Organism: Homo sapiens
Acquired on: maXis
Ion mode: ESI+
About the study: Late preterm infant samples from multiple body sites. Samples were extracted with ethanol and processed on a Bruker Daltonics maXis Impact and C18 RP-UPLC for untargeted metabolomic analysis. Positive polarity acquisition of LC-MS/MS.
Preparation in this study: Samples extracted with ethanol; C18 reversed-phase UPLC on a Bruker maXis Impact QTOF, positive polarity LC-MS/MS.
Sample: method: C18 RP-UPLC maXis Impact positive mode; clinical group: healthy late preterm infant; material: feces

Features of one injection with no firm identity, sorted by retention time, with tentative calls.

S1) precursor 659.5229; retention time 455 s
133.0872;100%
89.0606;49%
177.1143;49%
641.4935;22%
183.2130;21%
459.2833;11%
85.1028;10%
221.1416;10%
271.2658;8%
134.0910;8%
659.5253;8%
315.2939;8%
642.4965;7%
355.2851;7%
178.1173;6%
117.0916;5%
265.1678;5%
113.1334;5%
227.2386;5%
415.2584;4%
Ion formula probably C39H72NaO6+.
Peaks: m/z 659.5253 C39H72NaO6+ (precursor) | m/z 271.2658 C17H35O2+ | m/z 227.2386 C15H31O+ | m/z 117.0916 C6H13O2+ | m/z 113.1334 C8H17+ | m/z 85.1028 C6H13+

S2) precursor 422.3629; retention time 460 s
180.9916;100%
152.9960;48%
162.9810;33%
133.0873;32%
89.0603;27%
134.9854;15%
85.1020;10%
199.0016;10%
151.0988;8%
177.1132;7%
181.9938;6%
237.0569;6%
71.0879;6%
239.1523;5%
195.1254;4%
By mass alone: 89.0603 C4H9O2+, 85.1020 C6H13+. Possible markers: 89.0603 (polyethylene glycol unit).

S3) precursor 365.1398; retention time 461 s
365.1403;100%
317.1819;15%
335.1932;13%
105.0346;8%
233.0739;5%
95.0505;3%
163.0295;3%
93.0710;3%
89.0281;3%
Ion formula probably C20H22NaO5+. This scan alone may not settle the call.

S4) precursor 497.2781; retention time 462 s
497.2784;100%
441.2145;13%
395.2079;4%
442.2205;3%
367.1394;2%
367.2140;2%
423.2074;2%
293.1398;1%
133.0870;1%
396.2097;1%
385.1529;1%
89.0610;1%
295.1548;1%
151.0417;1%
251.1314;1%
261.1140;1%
Ion formula probably C24H42NaO9+. This scan alone may not settle the call. Confidence 0.65.
Peaks: m/z 441.2145 C20H34NaO9+ (C4H8 lost) | m/z 367.2140 C20H31O6+ | m/z 367.1394 C16H24NaO8+ | m/z 261.1140 C15H17O4+ | m/z 133.0870 C6H13O3+ | m/z 89.0610 C4H9O2+

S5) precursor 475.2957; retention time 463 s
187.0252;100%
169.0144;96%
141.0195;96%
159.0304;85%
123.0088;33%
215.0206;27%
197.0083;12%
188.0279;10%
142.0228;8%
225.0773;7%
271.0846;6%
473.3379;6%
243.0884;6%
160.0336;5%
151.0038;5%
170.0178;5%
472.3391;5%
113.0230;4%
Likely formula C24H42O9 ([M+H]+, ion C24H43O9+). This scan alone may not settle the call. Confidence 0.78.
Peaks: m/z 243.0884 C11H15O6+ | m/z 225.0773 C11H13O5+ | m/z 215.0206 C8H7O7+ | m/z 197.0083 C8H5O6+ | m/z 187.0252 C7H7O6+ | m/z 169.0144 C7H5O5+ | m/z 159.0304 C6H7O5+ | m/z 141.0195 C6H5O4+ | m/z 113.0230 C5H5O3+

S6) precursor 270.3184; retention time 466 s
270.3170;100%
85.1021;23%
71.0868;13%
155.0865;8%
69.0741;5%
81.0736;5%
Ion formula probably C18H40N+. Class: Organonitrogen compounds. This scan alone may not settle the call. Confidence 0.85.
Peaks: m/z 270.3170 C18H40N+ (precursor) | m/z 85.1021 C6H13+ | m/z 71.0868 C5H11+

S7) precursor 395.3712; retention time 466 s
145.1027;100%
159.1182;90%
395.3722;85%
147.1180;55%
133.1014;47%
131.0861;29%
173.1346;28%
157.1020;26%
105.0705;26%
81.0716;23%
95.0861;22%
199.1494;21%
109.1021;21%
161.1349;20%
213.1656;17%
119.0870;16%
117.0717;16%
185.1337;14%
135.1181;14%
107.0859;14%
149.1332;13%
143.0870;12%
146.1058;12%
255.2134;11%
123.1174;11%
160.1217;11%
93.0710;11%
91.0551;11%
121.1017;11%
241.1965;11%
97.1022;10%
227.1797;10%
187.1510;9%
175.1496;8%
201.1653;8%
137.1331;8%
Ion formula probably C29H47+. This scan alone may not settle the call. Confidence 0.90.
Peaks: m/z 255.2134 C19H27+ | m/z 241.1965 C18H25+ | m/z 227.1797 C17H23+ | m/z 213.1656 C16H21+ | m/z 201.1653 C15H21+ | m/z 199.1494 C15H19+ | m/z 185.1337 C14H17+ | m/z 175.1496 C13H19+ | m/z 159.1182 C12H15+ | m/z 157.1020 C12H13+ | m/z 149.1332 C11H17+ | m/z 147.1180 C11H15+ | m/z 145.1027 C11H13+ | m/z 143.0870 C11H11+ | m/z 137.1331 C10H17+ | m/z 135.1181 C10H15+ | m/z 133.1014 C10H13+ | m/z 131.0861 C10H11+ | m/z 123.1174 C9H15+ | m/z 121.1017 C9H13+ | m/z 119.0870 C9H11+ | m/z 117.0717 C9H9+ | m/z 109.1021 C8H13+ | m/z 107.0859 C8H11+ | m/z 105.0705 C8H9+ | m/z 97.1022 C7H13+ | m/z 95.0861 C7H11+ | m/z 93.0710 C7H9+ | m/z 91.0551 C7H7+ | m/z 81.0716 C6H9+

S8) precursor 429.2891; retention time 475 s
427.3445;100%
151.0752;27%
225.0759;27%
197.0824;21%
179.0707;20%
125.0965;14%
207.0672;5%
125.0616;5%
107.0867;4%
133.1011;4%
Ion formula probably C23H41O7+. This scan alone may not settle the call. Confidence 0.68.
Peaks: m/z 225.0759 C11H13O5+ | m/z 207.0672 C11H11O4+ | m/z 197.0824 C10H13O4+ | m/z 179.0707 C10H11O3+ | m/z 151.0752 C9H11O2+ | m/z 133.1011 C10H13+ | m/z 125.0965 C8H13O+ | m/z 125.0616 C7H9O2+ | m/z 107.0867 C8H11+

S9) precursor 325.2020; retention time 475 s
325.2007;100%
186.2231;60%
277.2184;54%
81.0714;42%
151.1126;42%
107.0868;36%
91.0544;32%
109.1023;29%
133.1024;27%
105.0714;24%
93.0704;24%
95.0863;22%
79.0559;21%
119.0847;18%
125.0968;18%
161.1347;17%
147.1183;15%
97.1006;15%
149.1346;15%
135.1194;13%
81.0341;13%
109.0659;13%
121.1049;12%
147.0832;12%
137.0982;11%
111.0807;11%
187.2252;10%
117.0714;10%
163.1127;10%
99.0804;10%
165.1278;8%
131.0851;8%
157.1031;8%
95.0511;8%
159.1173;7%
By mass alone: 109.1023 C8H13+, 107.0868 C8H11+, 97.1006 C7H13+, 95.0863 C7H11+, 93.0704 C7H9+, 81.0714 C6H9+, 79.0559 C6H7+.

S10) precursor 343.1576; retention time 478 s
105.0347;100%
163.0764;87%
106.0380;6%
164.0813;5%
[M+H]+ of C20H22O5; best candidate, uncertain: Di(propylene glycol) dibenzoate, CC(COCC(C)OC(=O)c1ccccc1)OC(=O)c1ccccc1. Class: Benzene and substituted derivatives. Confidence 0.61.
Peaks: m/z 163.0764 C10H11O2+ | m/z 105.0347 C7H5O+
Chance of each structure for C20H22O5 [M+H]+: 61% Di(propylene glycol) dibenzoate, CC(COCC(C)OC(=O)c1ccccc1)OC(=O)c1ccccc1 | 11% 2-(2-benzoyloxypropoxy)propyl benzoate, CC(COC(=O)c1ccccc1)OCC(C)OC(=O)c1ccccc1 | 10% 3-(3-benzoyloxypropoxy)propyl benzoate, O=C(OCCCOCCCOC(=O)c1ccccc1)c1ccccc1 | 9% 2-(1-benzoyloxypropan-2-yloxy)propyl benzoate, CC(COC(=O)c1ccccc1)OC(C)COC(=O)c1ccccc1 | 9% none of these

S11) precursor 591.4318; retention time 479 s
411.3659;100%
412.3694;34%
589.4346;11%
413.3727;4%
Likely formula C35H58O7 ([M+H]+, ion C35H59O7+). This scan alone may not settle the call. Confidence 0.70.
Peaks: m/z 411.3659 C29H47O+
Chance of each structure for C35H58O7 [M+H]+: 34% CCC(CCC(C)C1CCC2C3C(=O)C=C4CC(OC5OC(CO)C(O)C(O)C5O)CCC4(C)C3CCC12C)C(C)C | 66% none of these

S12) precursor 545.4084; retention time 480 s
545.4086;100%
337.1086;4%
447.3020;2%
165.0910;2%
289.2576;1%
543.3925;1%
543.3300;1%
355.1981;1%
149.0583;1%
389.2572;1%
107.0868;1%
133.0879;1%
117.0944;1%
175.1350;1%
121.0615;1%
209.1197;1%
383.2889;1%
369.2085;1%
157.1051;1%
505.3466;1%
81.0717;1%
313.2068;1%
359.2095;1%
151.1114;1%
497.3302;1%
Ion formula probably C28H58NaO8+. This ion alone may not settle the call.

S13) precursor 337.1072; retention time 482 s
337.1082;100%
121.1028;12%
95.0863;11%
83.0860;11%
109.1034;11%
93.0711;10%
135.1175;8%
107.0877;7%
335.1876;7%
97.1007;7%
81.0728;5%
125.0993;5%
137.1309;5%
[M+Na]+ of C18H18O5, probably Diethylene glycol dibenzoate, O=C(OCCOCCOC(=O)c1ccccc1)c1ccccc1. This ion alone may not settle the call. Confidence 0.74.
Peaks: m/z 337.1082 C18H18NaO5+ (precursor) | m/z 135.1175 C10H15+ | m/z 121.1028 C9H13+ | m/z 97.1007 C7H13+ | m/z 95.0863 C7H11+ | m/z 93.0711 C7H9+ | m/z 83.0860 C6H11+

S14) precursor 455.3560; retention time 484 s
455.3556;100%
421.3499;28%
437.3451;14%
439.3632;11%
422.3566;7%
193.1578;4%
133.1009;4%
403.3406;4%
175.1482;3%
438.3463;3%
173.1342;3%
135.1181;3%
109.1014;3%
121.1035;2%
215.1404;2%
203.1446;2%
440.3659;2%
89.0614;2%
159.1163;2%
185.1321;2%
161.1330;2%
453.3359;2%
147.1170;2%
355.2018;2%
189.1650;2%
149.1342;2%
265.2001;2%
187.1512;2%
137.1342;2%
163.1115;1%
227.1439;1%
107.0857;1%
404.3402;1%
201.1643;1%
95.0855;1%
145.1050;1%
Composition C30H47O3+; not identified further. This scan alone may not settle the call.

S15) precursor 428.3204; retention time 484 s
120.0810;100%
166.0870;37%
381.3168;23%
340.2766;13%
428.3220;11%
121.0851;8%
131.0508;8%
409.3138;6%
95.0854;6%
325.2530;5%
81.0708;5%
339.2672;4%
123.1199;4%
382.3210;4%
Ranked ion formulas (unconfirmed): C24H46NO3S+ (score 0.57, explains 85%); C27H42NO3+ (score 0.11, explains 86%). Top candidate: [M+H]+ of C24H45NO3S. Under C24H46NO3S+: fragments: 325.2530 C20H37OS+, 166.0870 C9H12NO2+, 120.0810 C8H10N+, 95.0854 C7H11+, 81.0708 C6H9+. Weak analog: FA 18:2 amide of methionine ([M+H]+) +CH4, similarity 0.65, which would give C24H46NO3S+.
